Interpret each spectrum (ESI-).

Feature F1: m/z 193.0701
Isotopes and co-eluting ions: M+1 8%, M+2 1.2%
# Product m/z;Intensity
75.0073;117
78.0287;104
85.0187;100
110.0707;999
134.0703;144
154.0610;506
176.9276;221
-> The ion is C7H13O6-. A better scan would help confirm this. Some main peaks are unassigned, so the spectrum may be mixed. Observed at 5.0 min. Collision energy 35.

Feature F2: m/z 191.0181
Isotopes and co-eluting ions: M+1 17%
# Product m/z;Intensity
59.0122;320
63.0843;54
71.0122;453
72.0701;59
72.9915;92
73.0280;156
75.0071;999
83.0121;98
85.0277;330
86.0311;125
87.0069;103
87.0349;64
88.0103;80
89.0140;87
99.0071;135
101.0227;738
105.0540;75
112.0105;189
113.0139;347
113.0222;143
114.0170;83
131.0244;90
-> Tentative composition C6H7O7-. A better scan would help confirm this. Some main peaks are unassigned, so the spectrum may be mixed. Observed at 5.1 min. Collision energy 35.

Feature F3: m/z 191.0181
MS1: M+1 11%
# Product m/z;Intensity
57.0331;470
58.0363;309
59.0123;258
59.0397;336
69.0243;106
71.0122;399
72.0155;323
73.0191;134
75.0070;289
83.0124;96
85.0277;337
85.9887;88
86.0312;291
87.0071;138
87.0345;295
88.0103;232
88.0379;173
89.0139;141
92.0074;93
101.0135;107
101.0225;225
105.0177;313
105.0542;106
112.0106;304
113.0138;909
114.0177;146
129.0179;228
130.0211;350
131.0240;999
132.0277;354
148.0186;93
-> Tentative composition C6H7O7-. A better scan would help confirm this. Some main peaks are unassigned, so the spectrum may be mixed. Observed at 5.7 min. Collision energy 35.

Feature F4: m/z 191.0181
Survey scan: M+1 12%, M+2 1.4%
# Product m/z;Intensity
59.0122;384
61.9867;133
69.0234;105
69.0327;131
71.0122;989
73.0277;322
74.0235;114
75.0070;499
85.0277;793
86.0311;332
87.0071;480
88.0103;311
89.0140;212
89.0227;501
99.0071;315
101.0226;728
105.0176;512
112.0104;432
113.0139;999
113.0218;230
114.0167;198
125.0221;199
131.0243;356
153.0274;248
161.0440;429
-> Tentative composition C6H7O7-. A better scan would help confirm this. Some main peaks are unassigned, so the spectrum may be mixed. Observed at 6.2 min. Collision energy 35.

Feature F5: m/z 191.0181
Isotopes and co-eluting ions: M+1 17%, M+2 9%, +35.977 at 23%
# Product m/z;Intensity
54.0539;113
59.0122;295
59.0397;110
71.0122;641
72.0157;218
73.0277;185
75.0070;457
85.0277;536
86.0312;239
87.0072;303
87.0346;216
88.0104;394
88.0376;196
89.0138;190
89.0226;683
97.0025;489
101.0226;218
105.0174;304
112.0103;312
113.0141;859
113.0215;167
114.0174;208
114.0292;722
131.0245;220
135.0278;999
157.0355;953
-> The ion is C6H7O7-. A better scan would help confirm this. Some main peaks are unassigned, so the spectrum may be mixed. Observed at 6.7 min. Collision energy 35.

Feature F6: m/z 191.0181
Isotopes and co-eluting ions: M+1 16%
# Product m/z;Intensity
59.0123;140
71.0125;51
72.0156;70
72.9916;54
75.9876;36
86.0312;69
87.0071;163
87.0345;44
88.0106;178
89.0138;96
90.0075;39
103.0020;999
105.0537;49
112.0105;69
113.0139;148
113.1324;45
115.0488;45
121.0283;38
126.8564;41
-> Ion C6H7O7-, likely [M-H]- of C6H8O7; structure open. Some main peaks are unassigned, so the spectrum may be mixed. Observed at 8.2 min. Collision energy 35.

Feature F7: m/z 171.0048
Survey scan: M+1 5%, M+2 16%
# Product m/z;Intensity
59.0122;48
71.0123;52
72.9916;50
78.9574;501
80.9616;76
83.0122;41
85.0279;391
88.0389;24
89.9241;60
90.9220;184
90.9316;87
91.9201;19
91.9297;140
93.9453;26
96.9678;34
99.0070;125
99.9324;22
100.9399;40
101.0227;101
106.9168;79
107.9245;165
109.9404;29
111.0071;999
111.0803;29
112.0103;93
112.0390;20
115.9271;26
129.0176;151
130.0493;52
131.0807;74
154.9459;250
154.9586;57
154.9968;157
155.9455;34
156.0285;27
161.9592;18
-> The ion is C3H8O6P-. A better scan would help confirm this. Some main peaks are unassigned, so the spectrum may be mixed. Observed at 8.4 min. Collision energy 35.

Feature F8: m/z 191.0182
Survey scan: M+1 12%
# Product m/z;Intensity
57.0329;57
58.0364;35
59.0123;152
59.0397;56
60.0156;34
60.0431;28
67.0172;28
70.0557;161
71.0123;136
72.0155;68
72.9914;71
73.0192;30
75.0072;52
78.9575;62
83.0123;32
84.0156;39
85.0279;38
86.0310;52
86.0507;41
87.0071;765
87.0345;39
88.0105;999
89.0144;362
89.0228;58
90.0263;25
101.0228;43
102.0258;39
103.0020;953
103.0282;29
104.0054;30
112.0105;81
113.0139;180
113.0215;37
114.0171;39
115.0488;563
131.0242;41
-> Ion C6H7O7-, likely [M-H]- of C6H8O7; structure open. Some main peaks are unassigned, so the spectrum may be mixed. Observed at 8.6 min. Collision energy 35.

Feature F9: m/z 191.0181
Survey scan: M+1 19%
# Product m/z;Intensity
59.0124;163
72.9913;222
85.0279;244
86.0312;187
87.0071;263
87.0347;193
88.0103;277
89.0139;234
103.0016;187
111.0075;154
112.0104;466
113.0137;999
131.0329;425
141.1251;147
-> Tentative composition C6H7O7-. Some main peaks are unassigned, so the spectrum may be mixed. Observed at 9.4 min. Collision energy 35.

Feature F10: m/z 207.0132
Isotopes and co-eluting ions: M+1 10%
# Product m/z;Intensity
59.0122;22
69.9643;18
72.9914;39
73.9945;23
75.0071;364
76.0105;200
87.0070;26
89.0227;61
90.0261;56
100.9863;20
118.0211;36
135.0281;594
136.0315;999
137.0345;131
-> Tentative composition C6H7O8-. Some main peaks are unassigned, so the spectrum may be mixed. Observed at 9.6 min. Collision energy 35.

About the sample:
Organism or sample type: Mus musculus
Mass spectrometer: Thermo Q Exactive Orbitrap
Study design: Atlas of mouse fetal tissue metabolism from mid to late gestation in normal and diabetic (Akita) pregnancy, using 13C-glucose infusion of dams. Fetal brain and heart and maternal serum were compared across embryonic days and maternal genotype.
Treatment: 13C-glucose infusion of dam for 3 hours
Genotype: wild type dam
Material: maternal serum
Health: normal pregnancy (euglycemic)
Time: embryonic day 10
Study: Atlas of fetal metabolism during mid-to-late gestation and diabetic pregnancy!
